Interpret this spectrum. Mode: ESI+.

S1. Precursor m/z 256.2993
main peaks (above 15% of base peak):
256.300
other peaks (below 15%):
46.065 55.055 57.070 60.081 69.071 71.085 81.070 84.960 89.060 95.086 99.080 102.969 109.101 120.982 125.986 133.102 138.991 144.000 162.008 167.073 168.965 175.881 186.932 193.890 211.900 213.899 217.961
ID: Ion formula C17H38N+; adduct and structure open. A better scan would help confirm this. Elutes at 8.0 min.

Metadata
Sample origin: Taonia atomaria
Instrument: LCMS-qTOF
Preparation in this study: Algal surface extracted for 5 seconds with methanol; analysed by LC-qTOF mass spectrometry.
Material: algal surface extract
Extract: methanol, 5 s surface rinse
Project: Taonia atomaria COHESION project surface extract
